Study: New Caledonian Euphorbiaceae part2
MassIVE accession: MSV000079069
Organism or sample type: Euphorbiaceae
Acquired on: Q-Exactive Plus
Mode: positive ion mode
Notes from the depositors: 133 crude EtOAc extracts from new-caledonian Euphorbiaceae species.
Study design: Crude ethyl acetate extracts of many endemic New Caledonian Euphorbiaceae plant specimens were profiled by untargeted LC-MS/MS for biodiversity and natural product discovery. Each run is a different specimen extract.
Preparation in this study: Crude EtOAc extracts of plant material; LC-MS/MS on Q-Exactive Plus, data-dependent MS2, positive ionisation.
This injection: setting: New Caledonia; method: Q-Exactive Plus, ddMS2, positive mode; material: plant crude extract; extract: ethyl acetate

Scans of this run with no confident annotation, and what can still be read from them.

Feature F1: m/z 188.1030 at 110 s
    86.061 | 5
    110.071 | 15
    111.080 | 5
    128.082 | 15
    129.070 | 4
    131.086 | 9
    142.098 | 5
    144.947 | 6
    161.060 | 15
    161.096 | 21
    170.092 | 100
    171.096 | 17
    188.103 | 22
Fragments with one fitting formula: 170.092 C7H12N3O2+, 128.082 C5H10N3O+, 110.071 C5H8N3+. Formula: undetermined. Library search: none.

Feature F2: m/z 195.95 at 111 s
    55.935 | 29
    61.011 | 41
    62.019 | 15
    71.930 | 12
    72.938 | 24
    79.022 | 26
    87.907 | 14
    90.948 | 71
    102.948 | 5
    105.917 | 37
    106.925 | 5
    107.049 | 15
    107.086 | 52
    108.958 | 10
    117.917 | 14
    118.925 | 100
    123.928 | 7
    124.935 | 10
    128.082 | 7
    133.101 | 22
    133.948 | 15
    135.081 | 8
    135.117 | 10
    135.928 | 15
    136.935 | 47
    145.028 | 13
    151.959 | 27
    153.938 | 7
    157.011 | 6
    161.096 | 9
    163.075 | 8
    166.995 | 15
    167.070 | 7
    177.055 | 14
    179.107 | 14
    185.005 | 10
Likely inorganic or metal-containing ion.

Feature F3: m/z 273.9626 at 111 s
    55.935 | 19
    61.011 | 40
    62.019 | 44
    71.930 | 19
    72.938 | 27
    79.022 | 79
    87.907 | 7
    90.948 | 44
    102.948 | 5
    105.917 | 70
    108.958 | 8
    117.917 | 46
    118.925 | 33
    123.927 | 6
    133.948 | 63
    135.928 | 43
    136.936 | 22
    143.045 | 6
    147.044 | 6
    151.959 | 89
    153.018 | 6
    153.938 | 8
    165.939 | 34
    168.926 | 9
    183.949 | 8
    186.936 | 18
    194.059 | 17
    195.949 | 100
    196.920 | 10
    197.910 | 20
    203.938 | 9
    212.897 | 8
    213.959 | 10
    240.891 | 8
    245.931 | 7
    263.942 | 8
Likely inorganic or metal-containing ion.

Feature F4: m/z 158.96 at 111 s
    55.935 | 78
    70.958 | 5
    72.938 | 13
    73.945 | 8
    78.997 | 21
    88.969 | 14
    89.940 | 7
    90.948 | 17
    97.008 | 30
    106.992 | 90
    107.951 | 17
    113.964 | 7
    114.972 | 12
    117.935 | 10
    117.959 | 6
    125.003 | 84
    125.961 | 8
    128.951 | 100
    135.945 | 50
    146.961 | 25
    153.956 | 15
Likely inorganic or metal-containing ion.

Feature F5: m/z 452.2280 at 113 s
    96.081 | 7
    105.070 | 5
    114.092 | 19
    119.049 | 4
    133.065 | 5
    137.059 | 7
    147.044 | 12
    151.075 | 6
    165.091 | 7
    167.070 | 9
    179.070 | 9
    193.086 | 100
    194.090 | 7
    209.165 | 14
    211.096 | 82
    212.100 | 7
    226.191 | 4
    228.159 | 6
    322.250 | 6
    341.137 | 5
Fragments with one fitting formula: 114.092 C6H12NO+, 96.081 C6H10N+. Formula: undetermined. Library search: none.

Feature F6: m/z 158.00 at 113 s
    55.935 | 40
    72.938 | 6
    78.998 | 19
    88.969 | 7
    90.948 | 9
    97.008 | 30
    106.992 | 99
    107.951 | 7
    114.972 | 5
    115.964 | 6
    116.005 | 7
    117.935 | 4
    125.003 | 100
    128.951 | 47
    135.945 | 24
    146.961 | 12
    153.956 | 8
Likely inorganic or metal-containing ion.

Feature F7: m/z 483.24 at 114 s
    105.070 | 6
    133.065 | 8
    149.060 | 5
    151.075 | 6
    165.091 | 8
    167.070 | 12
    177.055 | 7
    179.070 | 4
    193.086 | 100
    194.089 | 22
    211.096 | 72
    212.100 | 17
Ion C24H36NO9+, likely [M+NH4]+ of C24H32O9; structure open. What was isolated is the M+1 isotope of that ion.

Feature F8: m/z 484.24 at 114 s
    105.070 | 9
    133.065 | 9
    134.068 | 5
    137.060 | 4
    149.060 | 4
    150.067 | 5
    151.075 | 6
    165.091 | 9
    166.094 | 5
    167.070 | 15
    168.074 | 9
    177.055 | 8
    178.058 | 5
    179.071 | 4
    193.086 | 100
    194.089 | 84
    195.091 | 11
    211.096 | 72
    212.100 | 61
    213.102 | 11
Fragments with one fitting formula: 105.070 C8H9+. Formula: undetermined. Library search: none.

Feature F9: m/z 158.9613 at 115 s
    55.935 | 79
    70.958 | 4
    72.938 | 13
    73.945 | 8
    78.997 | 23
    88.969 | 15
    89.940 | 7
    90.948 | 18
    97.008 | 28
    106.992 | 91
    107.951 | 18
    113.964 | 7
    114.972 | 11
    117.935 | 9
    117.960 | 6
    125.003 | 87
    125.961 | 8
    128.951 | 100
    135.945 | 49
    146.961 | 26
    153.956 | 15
Likely inorganic or metal-containing ion.

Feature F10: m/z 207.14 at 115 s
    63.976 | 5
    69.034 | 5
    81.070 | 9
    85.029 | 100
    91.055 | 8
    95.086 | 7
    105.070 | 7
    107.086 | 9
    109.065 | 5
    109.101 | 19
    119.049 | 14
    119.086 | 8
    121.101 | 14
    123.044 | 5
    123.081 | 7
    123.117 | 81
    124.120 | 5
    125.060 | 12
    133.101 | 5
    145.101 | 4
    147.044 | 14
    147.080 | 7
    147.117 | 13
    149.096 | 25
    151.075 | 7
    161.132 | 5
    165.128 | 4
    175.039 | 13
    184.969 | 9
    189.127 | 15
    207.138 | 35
Fragments with one fitting formula: 123.117 C9H15+, 123.081 C8H11O+, 119.086 C9H11+, 109.101 C8H13+, 109.065 C7H9O+, 107.086 C8H11+, 105.070 C8H9+, 95.086 C7H11+, 91.055 C7H7+, 85.029 C4H5O2+, 81.070 C6H9+. Formula: undetermined. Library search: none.

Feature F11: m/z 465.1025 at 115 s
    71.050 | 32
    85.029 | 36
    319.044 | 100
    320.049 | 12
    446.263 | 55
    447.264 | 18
Fragments with one fitting formula: 85.029 C4H5O2+, 71.050 C4H7O+. Formula: undetermined. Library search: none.

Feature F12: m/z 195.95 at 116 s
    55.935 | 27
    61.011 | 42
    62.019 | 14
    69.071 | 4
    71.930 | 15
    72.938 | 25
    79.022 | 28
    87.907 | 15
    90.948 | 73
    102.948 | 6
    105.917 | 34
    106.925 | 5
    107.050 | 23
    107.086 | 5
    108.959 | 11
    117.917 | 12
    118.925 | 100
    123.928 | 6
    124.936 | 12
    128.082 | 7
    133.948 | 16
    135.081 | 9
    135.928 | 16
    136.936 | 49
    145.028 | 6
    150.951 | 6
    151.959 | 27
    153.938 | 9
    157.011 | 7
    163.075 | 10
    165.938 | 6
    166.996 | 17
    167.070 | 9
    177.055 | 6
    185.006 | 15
Likely inorganic or metal-containing ion.

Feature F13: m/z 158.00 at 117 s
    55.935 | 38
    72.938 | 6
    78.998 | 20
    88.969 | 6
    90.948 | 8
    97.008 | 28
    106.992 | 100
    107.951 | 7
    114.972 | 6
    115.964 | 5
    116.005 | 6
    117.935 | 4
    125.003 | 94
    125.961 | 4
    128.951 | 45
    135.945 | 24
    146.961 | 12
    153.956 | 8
Likely inorganic or metal-containing ion.

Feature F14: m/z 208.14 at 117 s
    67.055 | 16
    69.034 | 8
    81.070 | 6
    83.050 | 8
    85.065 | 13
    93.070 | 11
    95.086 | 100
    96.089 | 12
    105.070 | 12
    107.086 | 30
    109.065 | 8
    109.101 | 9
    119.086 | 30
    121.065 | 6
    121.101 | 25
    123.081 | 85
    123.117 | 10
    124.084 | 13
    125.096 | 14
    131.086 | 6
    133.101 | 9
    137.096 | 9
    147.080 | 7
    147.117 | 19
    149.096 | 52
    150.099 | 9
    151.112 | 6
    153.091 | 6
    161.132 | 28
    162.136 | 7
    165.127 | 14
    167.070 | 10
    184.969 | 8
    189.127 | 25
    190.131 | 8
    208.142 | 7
Formula: undetermined. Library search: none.

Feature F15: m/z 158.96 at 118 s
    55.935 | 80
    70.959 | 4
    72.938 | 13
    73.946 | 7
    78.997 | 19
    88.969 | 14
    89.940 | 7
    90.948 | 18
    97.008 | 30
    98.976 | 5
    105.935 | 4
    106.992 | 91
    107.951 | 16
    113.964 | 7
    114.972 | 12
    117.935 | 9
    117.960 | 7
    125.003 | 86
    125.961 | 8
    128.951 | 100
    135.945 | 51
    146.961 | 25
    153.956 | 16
Likely inorganic or metal-containing ion.
